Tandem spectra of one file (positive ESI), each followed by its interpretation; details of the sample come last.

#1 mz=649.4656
(149.060 m/z, 6) = C9H9O2+
(167.070 m/z, 7) = C9H11O3+
(190.122 m/z, 4)
(195.065 m/z, 8) = C10H11O4+
(213.076 m/z, 36) = C10H13O5+
(214.079 m/z, 5)
(286.143 m/z, 6)
(365.194 m/z, 5) = C18H30NaO6+
(477.320 m/z, 9) = C26H46NaO6+
(537.340 m/z, 12) = C28H50NaO8+
(538.343 m/z, 5)
(589.443 m/z, 9) = C34H62NaO6+
(590.448 m/z, 4)
(649.465 m/z, 100) = precursor
Call: Likely formula C36H66O8 ([M+Na]+, ion C36H66NaO8+). Likely class: Carboxylic acids and derivatives. A better scan would help confirm this. RT = 6.6 min

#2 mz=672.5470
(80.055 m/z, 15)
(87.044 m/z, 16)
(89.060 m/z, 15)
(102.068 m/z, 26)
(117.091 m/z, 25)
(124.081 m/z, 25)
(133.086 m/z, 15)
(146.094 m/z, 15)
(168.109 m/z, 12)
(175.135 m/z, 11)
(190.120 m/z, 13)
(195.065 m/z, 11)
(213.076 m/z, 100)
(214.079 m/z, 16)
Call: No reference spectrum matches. Formula: undetermined. RT = 6.7 min

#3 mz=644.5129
(139.075 m/z, 9) = C8H11O2+
(149.060 m/z, 6) = C9H9O2+
(167.070 m/z, 10) = C9H11O3+
(177.055 m/z, 5) = C10H9O3+
(185.081 m/z, 9) = C9H13O4+
(195.065 m/z, 11) = C10H11O4+
(213.076 m/z, 100) = C10H13O5+
(214.079 m/z, 11)
(231.086 m/z, 7) = C10H15O6+
Call: Likely formula C36H66O8 ([M+NH4]+, ion C36H70NO8+). RT = 6.7 min

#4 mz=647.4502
(117.091 m/z, 10) = C6H13O2+
(190.122 m/z, 13)
(211.060 m/z, 24) = C10H11O5+
(213.076 m/z, 12)
(286.143 m/z, 21)
(304.153 m/z, 10)
(322.171 m/z, 8)
(363.185 m/z, 9)
(423.201 m/z, 10) = C20H32NaO8+
(475.302 m/z, 13) = C26H44NaO6+
(535.324 m/z, 22) = C28H48NaO8+
(536.327 m/z, 9)
(587.430 m/z, 8)
(647.449 m/z, 100) = precursor
Call: Likely formula C36H64O8 ([M+Na]+, ion C36H64NaO8+). A better scan would help confirm this. RT = 6.7 min

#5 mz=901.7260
(79.054 m/z, 6) = C6H7+
(81.070 m/z, 24) = C6H9+
(89.060 m/z, 6)
(93.070 m/z, 7) = C7H9+
(95.086 m/z, 23) = C7H11+
(102.068 m/z, 6)
(109.101 m/z, 9) = C8H13+
(117.091 m/z, 9) = C6H13O2+
(121.101 m/z, 7) = C9H13+
(133.086 m/z, 6)
(599.504 m/z, 10)
(621.487 m/z, 26)
(622.489 m/z, 12)
(901.726 m/z, 100) = precursor
Call: Tentative composition C57H98NaO6+. RT = 6.7 min

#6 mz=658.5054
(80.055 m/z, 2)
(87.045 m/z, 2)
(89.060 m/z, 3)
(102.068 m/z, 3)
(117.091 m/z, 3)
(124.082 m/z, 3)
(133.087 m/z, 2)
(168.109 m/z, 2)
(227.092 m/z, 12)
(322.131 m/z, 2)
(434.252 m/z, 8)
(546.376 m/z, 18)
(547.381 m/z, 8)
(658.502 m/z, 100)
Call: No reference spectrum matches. Formula: undetermined. RT = 6.8 min

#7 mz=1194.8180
(83.049 m/z, 10) = C5H7O+
(107.049 m/z, 23) = C7H7O+ hydroxybenzyl
(149.060 m/z, 13) = C9H9O2+
(163.112 m/z, 43) = C11H15O+
(205.122 m/z, 12) = C13H17O2+
(219.174 m/z, 100) = C15H23O+
(220.178 m/z, 15)
(415.175 m/z, 10) = C23H27O7+
(563.227 m/z, 49)
(564.231 m/z, 18)
(619.290 m/z, 23)
(675.352 m/z, 21) = C40H51O9+
(729.290 m/z, 17) = C41H45O12+
(731.415 m/z, 18) = C44H59O9+
Call: Likely Antioxidant 1010, CC(C)(C)c1cc(CCC(=O)OCC(COC(=O)CCc2cc(C(C)(C)C)c(O)c(C(C)(C)C)c2)(COC(=O)CCc2cc(C(C)(C)C)c(O)c(C(C)(C)C)c2)COC(=O)CCc2cc(C(C)(C)C)c(O)c(C(C)(C)C)c2)cc(C(C)(C)C)c1O (C73H108O12, [M+NH4]+). RT = 6.8 min.
Ranked candidates for C73H108O12 [M+NH4]+: Antioxidant 1010, CC(C)(C)c1cc(CCC(=O)OCC(COC(=O)CCc2cc(C(C)(C)C)c(O)c(C(C)(C)C)c2)(COC(=O)CCc2cc(C(C)(C)C)c(O)c(C(C)(C)C)c2)COC(=O)CCc2cc(C(C)(C)C)c(O)c(C(C)(C)C)c2)cc(C(C)(C)C)c1O: 0.84; something else: 0.16

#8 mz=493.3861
(103.969 m/z, 2)
(269.139 m/z, 5)
(381.261 m/z, 42) = C20H38NaO5+
(382.269 m/z, 8)
(446.019 m/z, 3)
(493.386 m/z, 100) = precursor
Call: Likely formula C28H54O5 ([M+Na]+, ion C28H54NaO5+). RT = 6.8 min.
Ranked candidates for C28H54O5 [M+Na]+: 2-ethylhexyl 6-[6-(2-ethylhexoxy)-6-oxohexoxy]hexanoate, CCCCC(CC)COC(=O)CCCCCOCCCCCC(=O)OCC(CC)CCCC: 0.21; CCCCC(CC)COC(=O)CC(OCC(CC)CCCC)C(=O)OCC(CC)CCCC (in silico): 0.03; something else: 0.76

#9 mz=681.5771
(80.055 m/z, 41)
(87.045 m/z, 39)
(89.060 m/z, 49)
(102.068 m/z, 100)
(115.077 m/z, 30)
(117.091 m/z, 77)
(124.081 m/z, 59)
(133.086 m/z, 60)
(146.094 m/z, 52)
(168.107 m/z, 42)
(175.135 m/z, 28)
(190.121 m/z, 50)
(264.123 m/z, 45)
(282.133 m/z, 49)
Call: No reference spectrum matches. Formula: undetermined. RT = 6.8 min

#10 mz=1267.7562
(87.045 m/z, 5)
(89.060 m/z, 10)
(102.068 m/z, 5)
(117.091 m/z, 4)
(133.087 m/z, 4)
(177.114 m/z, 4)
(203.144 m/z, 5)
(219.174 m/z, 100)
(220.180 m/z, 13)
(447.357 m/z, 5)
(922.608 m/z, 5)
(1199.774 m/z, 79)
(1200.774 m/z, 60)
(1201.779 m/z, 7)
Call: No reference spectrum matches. Formula: undetermined. RT = 6.8 min

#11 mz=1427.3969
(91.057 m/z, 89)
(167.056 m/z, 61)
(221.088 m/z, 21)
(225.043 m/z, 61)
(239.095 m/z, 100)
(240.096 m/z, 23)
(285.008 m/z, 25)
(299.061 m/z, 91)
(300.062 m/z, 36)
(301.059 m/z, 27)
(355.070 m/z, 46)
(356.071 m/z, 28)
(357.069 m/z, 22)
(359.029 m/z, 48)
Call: Reads as siloxane background ion. RT = 6.9 min

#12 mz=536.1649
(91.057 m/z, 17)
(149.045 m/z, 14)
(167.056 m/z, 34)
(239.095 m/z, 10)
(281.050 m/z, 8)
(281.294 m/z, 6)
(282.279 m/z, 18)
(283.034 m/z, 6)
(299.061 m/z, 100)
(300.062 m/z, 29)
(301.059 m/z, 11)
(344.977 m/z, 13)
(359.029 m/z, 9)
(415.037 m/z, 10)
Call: Reads as siloxane background ion. RT = 6.9 min

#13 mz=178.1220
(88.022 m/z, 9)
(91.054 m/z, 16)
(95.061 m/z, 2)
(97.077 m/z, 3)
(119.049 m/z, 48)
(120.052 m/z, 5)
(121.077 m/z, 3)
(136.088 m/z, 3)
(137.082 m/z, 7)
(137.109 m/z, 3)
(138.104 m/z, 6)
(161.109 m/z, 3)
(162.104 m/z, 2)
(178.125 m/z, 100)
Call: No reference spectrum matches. Ranked ion formulas (unconfirmed): C11H16NO+ (score 0.54, explains 56%). If right, neutral C11H15NO, [M+H]+. Assuming C11H16NO+: fragments: 119.049 C8H7O+, 91.054 C7H7+. Losses from the precursor: C3H9N to 119.049. RT = 6.9 min

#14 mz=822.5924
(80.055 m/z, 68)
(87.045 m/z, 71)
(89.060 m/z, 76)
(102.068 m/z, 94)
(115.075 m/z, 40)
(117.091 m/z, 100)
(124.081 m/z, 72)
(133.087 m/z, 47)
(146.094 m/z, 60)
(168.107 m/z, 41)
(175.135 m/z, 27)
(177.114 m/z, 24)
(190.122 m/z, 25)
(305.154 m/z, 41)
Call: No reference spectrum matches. Formula: undetermined. RT = 6.9 min

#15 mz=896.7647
(79.054 m/z, 14) = C6H7+
(81.070 m/z, 63) = C6H9+
(83.086 m/z, 12) = C6H11+
(93.070 m/z, 21) = C7H9+
(95.086 m/z, 54) = C7H11+
(107.086 m/z, 14) = C8H11+
(109.101 m/z, 24) = C8H13+
(121.101 m/z, 15) = C9H13+
(123.117 m/z, 14) = C9H15+
(133.101 m/z, 11) = C10H13+
(135.117 m/z, 10) = C10H15+
(263.237 m/z, 11) = C18H31O+
(599.504 m/z, 100) = C39H67O4+
(600.507 m/z, 48)
Call: Likely formula C57H98O6 ([M+NH4]+, ion C57H102NO6+). Likely class: Glycerolipids. A better scan would help confirm this. RT = 6.9 min

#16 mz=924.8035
(80.055 m/z, 27)
(87.044 m/z, 49) = C4H7O2+
(89.060 m/z, 56)
(102.067 m/z, 96)
(115.076 m/z, 29) = C6H11O2+
(117.091 m/z, 100) = C6H13O2+
(124.081 m/z, 66)
(133.086 m/z, 53)
(146.096 m/z, 33)
(175.135 m/z, 29)
(190.122 m/z, 24) = C12H16NO+
(362.167 m/z, 35)
(380.178 m/z, 45)
(447.355 m/z, 28)
Call: Tentative composition C59H106NO6+. RT = 7.0 min

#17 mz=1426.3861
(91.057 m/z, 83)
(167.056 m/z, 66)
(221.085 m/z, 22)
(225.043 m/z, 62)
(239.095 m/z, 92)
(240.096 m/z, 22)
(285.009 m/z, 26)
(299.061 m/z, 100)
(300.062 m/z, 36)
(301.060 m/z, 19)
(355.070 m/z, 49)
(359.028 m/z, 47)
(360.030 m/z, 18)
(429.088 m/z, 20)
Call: Reads as siloxane background ion. RT = 7.0 min

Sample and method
Source: Zea mays
Mass spectrometer: Q-Exactive
Preparation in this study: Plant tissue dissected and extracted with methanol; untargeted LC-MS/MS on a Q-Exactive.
Treatment: untreated control
Extract: methanol
Material: corn plant tissue
Project: Corn-Bacillus Interaction V
Keywords: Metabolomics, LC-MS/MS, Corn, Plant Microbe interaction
